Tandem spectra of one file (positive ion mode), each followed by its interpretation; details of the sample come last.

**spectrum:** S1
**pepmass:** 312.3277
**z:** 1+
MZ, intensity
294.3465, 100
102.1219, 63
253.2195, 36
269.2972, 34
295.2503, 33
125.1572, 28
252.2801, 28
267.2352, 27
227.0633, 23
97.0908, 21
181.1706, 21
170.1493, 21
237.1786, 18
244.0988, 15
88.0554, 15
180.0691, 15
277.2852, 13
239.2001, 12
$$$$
Tentative composition C20H42NO+. Some main peaks are unassigned, so the spectrum may be mixed. Observed at 10.1 min.

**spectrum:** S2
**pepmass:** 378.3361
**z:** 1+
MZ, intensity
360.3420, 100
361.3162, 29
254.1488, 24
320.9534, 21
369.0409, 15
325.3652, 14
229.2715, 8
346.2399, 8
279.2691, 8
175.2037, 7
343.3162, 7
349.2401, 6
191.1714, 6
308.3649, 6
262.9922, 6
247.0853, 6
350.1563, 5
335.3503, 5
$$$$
The ion is C22H45NNaO2+. Another ion of the same compound would help confirm this. Some main peaks are unassigned, so the spectrum may be mixed. Observed at 9.6 min.

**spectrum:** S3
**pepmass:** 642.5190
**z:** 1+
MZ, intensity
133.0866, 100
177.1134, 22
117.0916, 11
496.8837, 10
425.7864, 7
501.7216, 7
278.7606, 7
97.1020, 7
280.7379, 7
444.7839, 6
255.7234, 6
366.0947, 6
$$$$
Likely formula C33H68O10 ([M+NH4]+, ion C33H72NO10+). This scan alone may not settle the call. Estimated probability 0.72. Observed at 9.5 min.
Structure candidates for C33H68O10 [M+NH4]+, most likely first: CCCCCCCCCCCCCCCOCCOCCOCCOCCOCCOCCOCCOCCOCCO: 35% | other: 65%
Peaks: 177.1134 C8H17O4+ | 133.0866 C6H13O3+ | 117.0916 C6H13O2+ | 97.1020 C7H13+

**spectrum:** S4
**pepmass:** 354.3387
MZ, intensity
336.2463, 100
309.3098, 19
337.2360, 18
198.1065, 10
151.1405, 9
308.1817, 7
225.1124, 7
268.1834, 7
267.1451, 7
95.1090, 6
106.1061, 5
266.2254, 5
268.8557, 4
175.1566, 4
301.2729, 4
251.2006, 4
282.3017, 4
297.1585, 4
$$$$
Tentative composition C22H44NO2+. This scan alone may not settle the call. Some main peaks are unassigned, so the spectrum may be mixed. Observed at 9.5 min.

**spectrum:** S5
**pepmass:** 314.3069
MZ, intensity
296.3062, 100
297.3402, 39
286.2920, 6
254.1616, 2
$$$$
The ion is C19H40NO2+. Some main peaks are unassigned, so the spectrum may be mixed. Observed at 9.4 min.

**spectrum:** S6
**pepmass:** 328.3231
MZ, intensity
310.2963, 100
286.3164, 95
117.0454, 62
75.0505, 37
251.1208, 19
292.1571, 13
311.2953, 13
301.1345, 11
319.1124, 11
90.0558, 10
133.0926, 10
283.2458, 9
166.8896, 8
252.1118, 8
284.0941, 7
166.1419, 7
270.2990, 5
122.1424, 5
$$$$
Tentative composition C20H42NO2+. Some main peaks are unassigned, so the spectrum may be mixed. Observed at 9.4 min.

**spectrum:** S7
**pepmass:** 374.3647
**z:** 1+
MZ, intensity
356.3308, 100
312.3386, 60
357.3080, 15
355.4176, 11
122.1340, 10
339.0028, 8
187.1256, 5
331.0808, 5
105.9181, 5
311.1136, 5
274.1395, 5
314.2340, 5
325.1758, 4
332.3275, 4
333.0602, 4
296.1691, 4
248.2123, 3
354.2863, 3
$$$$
Tentative composition C22H48NO3+. Estimated probability 0.77. Observed at 9.5 min.

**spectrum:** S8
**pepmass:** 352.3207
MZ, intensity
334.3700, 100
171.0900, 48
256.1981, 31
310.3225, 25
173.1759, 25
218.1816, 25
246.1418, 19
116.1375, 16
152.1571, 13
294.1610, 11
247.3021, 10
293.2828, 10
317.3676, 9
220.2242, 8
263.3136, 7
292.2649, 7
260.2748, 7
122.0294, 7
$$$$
Tentative composition C20H43NNaO2+. Another ion of the same compound would help confirm this. Some main peaks are unassigned, so the spectrum may be mixed. Observed at 9.5 min.

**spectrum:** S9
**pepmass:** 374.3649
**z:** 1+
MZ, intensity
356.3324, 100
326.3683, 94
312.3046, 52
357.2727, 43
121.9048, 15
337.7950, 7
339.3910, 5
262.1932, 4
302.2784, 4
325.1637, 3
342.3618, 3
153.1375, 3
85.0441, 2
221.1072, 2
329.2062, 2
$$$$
Tentative composition C22H48NO3+. This scan alone may not settle the call. Some main peaks are unassigned, so the spectrum may be mixed. Observed at 9.8 min.

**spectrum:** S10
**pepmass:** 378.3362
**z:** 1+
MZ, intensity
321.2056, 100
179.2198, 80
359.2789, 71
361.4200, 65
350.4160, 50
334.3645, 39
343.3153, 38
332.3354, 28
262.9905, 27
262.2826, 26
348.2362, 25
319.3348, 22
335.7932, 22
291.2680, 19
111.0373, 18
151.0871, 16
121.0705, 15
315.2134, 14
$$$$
Tentative composition C22H45NNaO2+. Another ion of the same compound would help confirm this. Some main peaks are unassigned, so the spectrum may be mixed. Observed at 10.1 min.

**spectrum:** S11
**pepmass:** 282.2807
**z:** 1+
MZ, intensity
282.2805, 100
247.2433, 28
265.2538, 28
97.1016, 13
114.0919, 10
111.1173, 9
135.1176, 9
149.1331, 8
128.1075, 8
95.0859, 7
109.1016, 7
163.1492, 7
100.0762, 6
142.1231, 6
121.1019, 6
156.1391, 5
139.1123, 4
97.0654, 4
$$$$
Tentatively the lipid FA 18:1 amide (C18H35NO, [M+H]+). Estimated probability 0.61. Observed at 9.8 min.
Peaks: 282.2805 precursor | 265.2538 C18H33O+ (NH3 lost) | 247.2433 C18H31+ (H2O + NH3 lost) | 156.1391 C9H18NO+ | 149.1331 C11H17+ | 142.1231 C8H16NO+ | 139.1123 C9H15O+ | 135.1176 C10H15+ | 128.1075 C7H14NO+ | 121.1019 C9H13+ | 114.0919 C6H12NO+ | 111.1173 C8H15+ | 109.1016 C8H13+ | 100.0762 C5H10NO+ | 97.1016 C7H13+ | 97.0654 C6H9O+ | 95.0859 C7H11+

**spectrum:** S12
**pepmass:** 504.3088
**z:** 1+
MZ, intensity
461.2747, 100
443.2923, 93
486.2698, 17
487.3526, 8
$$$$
Tentative composition C23H48NNaO7P+. Observed at 9.6 min.

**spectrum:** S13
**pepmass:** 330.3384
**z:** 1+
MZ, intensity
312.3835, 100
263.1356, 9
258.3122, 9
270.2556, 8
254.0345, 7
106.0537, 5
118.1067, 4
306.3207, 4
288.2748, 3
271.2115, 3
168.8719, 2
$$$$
Tentative composition C20H44NO2+. Some main peaks are unassigned, so the spectrum may be mixed. Observed at 9.5 min.

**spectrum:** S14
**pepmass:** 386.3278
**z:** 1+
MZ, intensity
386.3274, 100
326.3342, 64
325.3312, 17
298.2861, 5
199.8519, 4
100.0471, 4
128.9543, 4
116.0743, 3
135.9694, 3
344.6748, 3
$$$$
Tentative composition C22H44NO4+. This scan alone may not settle the call. Observed at 10.0 min.

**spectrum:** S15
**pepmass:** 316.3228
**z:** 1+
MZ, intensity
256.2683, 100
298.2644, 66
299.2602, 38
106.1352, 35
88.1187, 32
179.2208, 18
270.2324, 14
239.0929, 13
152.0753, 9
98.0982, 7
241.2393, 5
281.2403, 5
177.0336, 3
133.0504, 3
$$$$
Tentative composition C19H42NO2+. Some main peaks are unassigned, so the spectrum may be mixed. Observed at 9.7 min.

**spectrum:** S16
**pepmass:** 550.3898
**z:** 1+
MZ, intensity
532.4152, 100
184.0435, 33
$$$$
Tentative composition C28H57NO7P+. This scan alone may not settle the call. Some main peaks are unassigned, so the spectrum may be mixed. Observed at 9.5 min.

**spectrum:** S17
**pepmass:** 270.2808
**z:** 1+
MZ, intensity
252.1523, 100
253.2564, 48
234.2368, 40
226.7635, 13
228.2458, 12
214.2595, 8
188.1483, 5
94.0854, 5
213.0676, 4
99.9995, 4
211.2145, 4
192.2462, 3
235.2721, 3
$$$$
Tentative composition C17H36NO+. This scan alone may not settle the call. Some main peaks are unassigned, so the spectrum may be mixed. Observed at 9.8 min.

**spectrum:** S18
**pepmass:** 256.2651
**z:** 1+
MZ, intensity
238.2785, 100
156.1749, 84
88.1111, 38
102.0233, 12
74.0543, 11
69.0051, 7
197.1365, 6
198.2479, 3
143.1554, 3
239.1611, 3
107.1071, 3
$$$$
Tentative composition C16H34NO+. This scan alone may not settle the call. Some main peaks are unassigned, so the spectrum may be mixed. Observed at 9.4 min.

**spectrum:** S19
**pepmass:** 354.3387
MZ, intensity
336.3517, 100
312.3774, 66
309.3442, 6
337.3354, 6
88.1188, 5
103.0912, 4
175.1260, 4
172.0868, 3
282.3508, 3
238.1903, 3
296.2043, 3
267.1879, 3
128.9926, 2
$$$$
Tentative composition C22H44NO2+. Some main peaks are unassigned, so the spectrum may be mixed. Observed at 10.0 min.

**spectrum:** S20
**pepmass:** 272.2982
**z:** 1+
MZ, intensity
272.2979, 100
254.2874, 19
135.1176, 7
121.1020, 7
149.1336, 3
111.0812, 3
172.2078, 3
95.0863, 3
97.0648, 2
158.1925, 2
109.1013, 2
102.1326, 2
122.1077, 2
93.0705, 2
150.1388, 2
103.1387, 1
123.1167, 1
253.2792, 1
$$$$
Losses from the precursor: H2O to 254.2874. No confident formula. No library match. Observed at 10.1 min.

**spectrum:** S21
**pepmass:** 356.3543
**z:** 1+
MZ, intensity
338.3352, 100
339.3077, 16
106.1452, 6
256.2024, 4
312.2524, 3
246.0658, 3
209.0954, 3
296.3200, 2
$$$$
Tentative composition C22H46NO2+. Some main peaks are unassigned, so the spectrum may be mixed. Observed at 9.8 min.

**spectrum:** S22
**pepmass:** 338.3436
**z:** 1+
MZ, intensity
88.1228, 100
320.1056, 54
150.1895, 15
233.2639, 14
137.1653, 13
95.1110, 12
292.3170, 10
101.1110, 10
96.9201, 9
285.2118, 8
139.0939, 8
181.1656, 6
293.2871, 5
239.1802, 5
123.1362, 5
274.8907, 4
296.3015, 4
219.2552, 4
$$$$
Tentative composition C22H44NO+. This scan alone may not settle the call. Some main peaks are unassigned, so the spectrum may be mixed. Observed at 9.7 min.

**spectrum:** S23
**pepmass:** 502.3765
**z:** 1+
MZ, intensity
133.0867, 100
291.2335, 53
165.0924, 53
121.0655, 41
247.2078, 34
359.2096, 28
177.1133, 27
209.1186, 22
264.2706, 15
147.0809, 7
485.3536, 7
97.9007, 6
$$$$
[M+NH4]+ of C27H48O7; a weak lead is CCCCCCCCCc1ccc(OCCOCCOCCOCCOCCOCCO)cc1 or something close to it. Estimated probability 0.52. Observed at 10.0 min.
Structure candidates for C27H48O7 [M+NH4]+, most likely first: CCCCCCCCCc1ccc(OCCOCCOCCOCCOCCOCCO)cc1: 37% | CCCCCCC(C)(C)c1ccc(OCCOCCOCCOCCOCCOCCO)cc1: 29% | CCC(C)CCC(CC)c1ccc(OCCOCCOCCOCCOCCOCCO)cc1: 4% | other: 30%
Peaks: 359.2096 C18H31O7+ | 264.2706 C18H34N+ | 247.2078 C17H27O+ | 209.1186 C12H17O3+ | 165.0924 C10H13O2+ | 147.0809 C10H11O+ | 121.0655 C8H9O+

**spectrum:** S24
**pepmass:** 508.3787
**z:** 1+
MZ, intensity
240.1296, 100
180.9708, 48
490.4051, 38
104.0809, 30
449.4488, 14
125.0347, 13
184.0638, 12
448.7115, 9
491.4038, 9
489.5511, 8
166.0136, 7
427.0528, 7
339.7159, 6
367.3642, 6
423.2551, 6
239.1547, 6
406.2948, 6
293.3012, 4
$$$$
Tentative composition C26H55NO6P+. Observed at 9.9 min.

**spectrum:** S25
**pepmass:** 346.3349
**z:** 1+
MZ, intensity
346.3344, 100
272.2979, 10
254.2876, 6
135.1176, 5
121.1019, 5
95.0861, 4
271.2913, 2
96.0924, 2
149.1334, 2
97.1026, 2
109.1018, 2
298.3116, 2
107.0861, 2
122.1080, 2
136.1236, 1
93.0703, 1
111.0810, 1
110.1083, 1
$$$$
Low-mass fragments fit 135.1176 C10H15+, 121.1019 C9H13+, 111.0810 C7H11O+, 109.1018 C8H13+, 107.0861 C8H11+, 95.0861 C7H11+, 93.0703 C7H9+. No confident formula. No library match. Observed at 10.0 min.

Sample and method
Source: Homo sapiens
Acquired on: LTQ Orbitrap Velos
Strain: HEK293T
Time: 48 h
Material: cells
Treatment: viral protein NSP2 plasmid
Project: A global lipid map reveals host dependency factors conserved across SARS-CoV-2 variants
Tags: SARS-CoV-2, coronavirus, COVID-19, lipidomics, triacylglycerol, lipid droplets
